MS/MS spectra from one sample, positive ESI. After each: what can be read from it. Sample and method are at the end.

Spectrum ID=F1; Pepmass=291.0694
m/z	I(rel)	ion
159.028	100	C5H4N4NaO+
110.069	15
160.030	10
147.043	10
168.061	10
230.138	10
175.119	9
142.091	8
162.048	7
156.102	7
107.051	7
229.104	6
209.098	5
248.151	5
130.090	5
188.080	5	C8H11N3NaO+
180.099	5
106.026	5	C4H5NNaO+
138.093	5
155.806	5
254.099	5
100.073	4
$$$$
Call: Tentatively Inosine, O=c1nc[nH]c2c1ncn2C1OC(CO)C(O)C1O or a related isomer (C10H12N4O5, [M+Na]+). This ion alone may not settle the call. Confidence 0.62. It comes off at 0.4 min.

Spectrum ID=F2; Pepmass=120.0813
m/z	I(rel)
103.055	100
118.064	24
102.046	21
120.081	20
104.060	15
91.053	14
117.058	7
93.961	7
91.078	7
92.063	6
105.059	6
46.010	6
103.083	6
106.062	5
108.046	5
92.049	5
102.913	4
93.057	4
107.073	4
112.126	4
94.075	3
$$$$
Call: Ion formula probably C8H10N+. A better scan would help confirm this. It comes off at 0.5 min.

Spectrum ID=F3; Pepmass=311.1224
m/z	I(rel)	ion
136.074	100
165.054	83	C9H9O3+
123.043	70	C7H7O2+
119.049	46	C8H7O+
130.049	45	C5H8NO3+
180.087	42	C6H14NO5+
202.086	41	C12H12NO2+
182.078	32
213.119	32
137.079	31
248.093	31
166.056	23
103.057	23
175.119	23
147.045	22	C9H7O2+
181.088	20
120.081	20	C8H10N+
116.070	19	C5H10NO2+
148.040	18	C8H6NO2+
105.071	18
247.102	18
273.167	18
$$$$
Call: The ion is C14H19N2O6+. Confidence 0.99. It comes off at 0.6 min.

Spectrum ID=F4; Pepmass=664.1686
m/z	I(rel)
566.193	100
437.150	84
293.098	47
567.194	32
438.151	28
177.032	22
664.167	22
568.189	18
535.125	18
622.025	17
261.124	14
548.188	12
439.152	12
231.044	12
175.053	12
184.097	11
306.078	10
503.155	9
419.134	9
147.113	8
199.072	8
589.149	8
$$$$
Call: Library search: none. No confident formula. Precursor loses H3PO4 to 566.193, C5H7NO3 to 535.125. It comes off at 0.6 min.

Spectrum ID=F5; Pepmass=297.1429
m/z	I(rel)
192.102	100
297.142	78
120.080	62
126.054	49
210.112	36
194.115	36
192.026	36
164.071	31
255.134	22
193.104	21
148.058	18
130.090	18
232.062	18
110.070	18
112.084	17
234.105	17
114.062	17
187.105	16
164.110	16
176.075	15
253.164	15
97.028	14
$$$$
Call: Ion formula probably C14H21N2O5+. A better scan would help confirm this. It comes off at 0.6 min.

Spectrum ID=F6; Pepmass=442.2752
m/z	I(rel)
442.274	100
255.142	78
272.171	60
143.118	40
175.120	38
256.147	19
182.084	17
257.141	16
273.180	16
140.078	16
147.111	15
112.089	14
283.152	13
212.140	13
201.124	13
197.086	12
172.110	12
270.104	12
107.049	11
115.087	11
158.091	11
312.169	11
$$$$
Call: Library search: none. No confident formula. By mass alone: 147.111 C6H15N2O2+, 115.087 C5H11N2O+. It comes off at 0.7 min.

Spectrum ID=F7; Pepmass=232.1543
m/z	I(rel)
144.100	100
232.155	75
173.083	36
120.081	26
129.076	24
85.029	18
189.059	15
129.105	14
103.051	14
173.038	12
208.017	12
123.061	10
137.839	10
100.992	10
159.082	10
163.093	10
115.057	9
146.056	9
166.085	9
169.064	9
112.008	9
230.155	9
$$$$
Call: The ion is C11H22NO4+. A better scan would help confirm this. Much of the strong signal is not assigned to this ion. It comes off at 0.7 min.

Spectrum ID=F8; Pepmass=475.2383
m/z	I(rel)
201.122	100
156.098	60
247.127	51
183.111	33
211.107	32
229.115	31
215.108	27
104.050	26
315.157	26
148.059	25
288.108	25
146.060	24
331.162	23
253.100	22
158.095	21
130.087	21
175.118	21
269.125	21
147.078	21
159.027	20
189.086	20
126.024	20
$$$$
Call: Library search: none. No confident formula. By mass alone: 158.095 C11H12N+, 104.050 C7H6N+. It comes off at 0.8 min.

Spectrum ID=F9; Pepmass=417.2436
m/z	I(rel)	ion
417.245	100	C17H33N6O6+ precursor
175.118	52	C6H15N4O2+
156.113	29	C7H14N3O+
116.071	22	C5H10NO2+
271.176	20	C12H23N4O3+
158.091	18	C6H12N3O2+
399.231	15	C17H31N6O5+ (loss of H2O)
155.118	15	C8H15N2O+
225.122	14	C11H17N2O3+
112.088	10
148.117	9
102.054	9	C4H8NO2+
173.130	9
387.241	9
176.125	8
226.152	8	C6H20N5O4+
288.198	8
115.087	8
197.123	8	C5H17N4O4+
262.130	7	C14H18N2O3+•
283.108	7
348.078	7
$$$$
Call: Ion formula probably C17H33N6O6+. Confidence 0.59. It comes off at 0.8 min.
Candidates for C17H32N6O6 [M+H]+, with the chance of each: glutamylisoleucylarginine, CCC(C)C(NC(=O)C(N)CCC(=O)O)C(=O)NC(CCCN=C(N)N)C(=O)O (0.07); CC(C)CC(NC(=O)CCC(N)C(=O)O)C(=O)NC(CCCN=C(N)N)C(=O)O (0.07); CCC(C)C(NC(=O)C(CC(=O)O)NC)C(=O)NC(CCCN=C(N)N)C(=O)O (in silico) (0.04); glutamylleucylarginine, CC(C)CC(NC(=O)C(N)CCC(=O)O)C(=O)NC(CCCN=C(N)N)C(=O)O (0.04); other (0.78)

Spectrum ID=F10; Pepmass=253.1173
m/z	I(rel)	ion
120.080	100	C8H10N+
148.112	27	C10H14N+
166.086	22	C9H12NO2+ (loss of C3H5NO2)
121.083	11
175.122	10	C11H15N2+ (loss of CH2O4)
103.054	10	C8H7+
163.967	7
136.072	6
160.074	6	C10H10NO+ (loss of C2H7NO3)
144.081	5	C10H10N+
146.096	5	C10H12N+
107.049	5	C7H7O+
158.093	5
146.061	5	C9H8NO+
94.066	5	C6H8N+
132.079	4
191.111	4
129.069	4	C10H9+
130.046	4
145.084	4
162.090	4
129.102	4
$$$$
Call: Tentatively Ser-phe, NC(CO)C(=O)NC(Cc1ccccc1)C(=O)O or a related isomer (C12H16N2O4, [M+H]+). Confidence 0.63. It comes off at 0.8 min.
Candidates for C12H16N2O4 [M+H]+, with the chance of each: Ser-phe, NC(CO)C(=O)NC(Cc1ccccc1)C(=O)O (0.37); H-Phe-Ser-OH, NC(Cc1ccccc1)C(=O)NC(CO)C(=O)O (0.03); other (0.60)

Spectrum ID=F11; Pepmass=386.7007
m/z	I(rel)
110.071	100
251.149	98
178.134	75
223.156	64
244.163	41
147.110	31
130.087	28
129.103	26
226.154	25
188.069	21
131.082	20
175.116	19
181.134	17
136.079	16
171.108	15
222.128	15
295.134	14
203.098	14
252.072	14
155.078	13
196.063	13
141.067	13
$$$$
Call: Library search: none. No confident formula. By mass alone: 130.087 C6H12NO2+. It comes off at 0.9 min.

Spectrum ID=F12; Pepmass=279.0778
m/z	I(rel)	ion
190.030	100	C10H8NOS+ (loss of C3H7NO2)
148.074	88	C9H10NO+
146.061	50	C9H8NO+
132.010	45
174.078	44	C10H10N2O+•
173.029	25	C10H7NS+•
120.082	22
192.048	22	C10H10NOS+ (loss of C3H5NO2)
160.076	20
133.053	20	C8H7NO+•
175.090	19
131.045	18	C4H7N2O3+
164.016	18	C8H6NOS+
134.060	17	C8H8NO+
175.122	17	C11H15N2+
148.047	16
107.051	15
216.048	15	C12H10NOS+ (loss of CH5NO2)
262.137	15
162.039	14
114.039	14
129.101	14
$$$$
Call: Tentatively O=C(O)C1CSC(Cc2c[nH]c3ccc(O)cc23)N1 (C13H14N2O3S, [M+H]+). Confidence 0.59. It comes off at 1.1 min.
Candidates for C13H14N2O3S [M+H]+, with the chance of each: O=C(O)C1CSC(Cc2c[nH]c3ccc(O)cc23)N1 (0.59); other (0.41)

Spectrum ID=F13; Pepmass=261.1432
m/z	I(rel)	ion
198.111	100	C10H16NO3+ (loss of CH5NO2)
142.050	77	C6H8NO3+
169.084	57	C9H13O3+ (loss of C2H8N2O2)
130.050	47	C5H8NO3+
152.106	46	C9H14NO+
244.115	32
114.057	28
170.114	23
132.100	23
199.116	15
156.068	12	C10H8N2+•
151.125	11
182.059	11
143.122	11
155.076	11
158.058	11
102.054	10	C4H8NO2+
197.130	9
261.141	9	C11H21N2O5+ precursor
203.145	9
110.069	8
246.073	8
$$$$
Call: C11H21N2O5+; most likely C11H20N2O5 as [M+H]+. No structure assigned. Confidence 0.76. It comes off at 1.2 min.

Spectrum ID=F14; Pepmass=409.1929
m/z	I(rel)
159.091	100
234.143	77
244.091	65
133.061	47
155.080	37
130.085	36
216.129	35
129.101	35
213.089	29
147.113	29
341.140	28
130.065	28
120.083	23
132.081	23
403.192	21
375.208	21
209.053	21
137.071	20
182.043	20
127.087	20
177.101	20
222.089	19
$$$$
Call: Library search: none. No confident formula. Precursor loses H2S to 375.208. By mass alone: 159.091 C10H11N2+, 132.081 C9H10N+, 130.065 C9H8N+. It comes off at 1.2 min.

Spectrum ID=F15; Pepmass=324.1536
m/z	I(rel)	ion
120.080	100	C8H10N+
166.085	91	C9H12NO2+
253.117	31	C12H17N2O4+ (loss of C3H5NO)
207.112	25	C11H15N2O2+
131.080	16	C5H11N2O2+
159.076	14	C6H11N2O3+
121.082	12
103.052	9
172.074	9
167.089	8
235.104	8
144.081	7	C10H10N+
113.071	7	C5H9N2O+
217.093	7
189.100	5	C11H13N2O+
246.046	5
162.094	5
261.029	5
161.108	5
131.050	4
149.058	4
254.119	4
$$$$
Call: [M+H]+ of C15H21N3O5; probably Ala-Ser-Phe, CC(N)C(=O)NC(CO)C(=O)NC(Cc1ccccc1)C(=O)O or a near isomer. Confidence 0.76. It comes off at 1.2 min.
Candidates for C15H21N3O5 [M+H]+, with the chance of each: Ala-Ser-Phe, CC(N)C(=O)NC(CO)C(=O)NC(Cc1ccccc1)C(=O)O (0.76); other (0.24)

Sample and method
Species: Mus musculus
Acquired on: maXis
Preparation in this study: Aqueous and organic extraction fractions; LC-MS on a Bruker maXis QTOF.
Extract: aqueous
Data set: Mouse dataset
Accession: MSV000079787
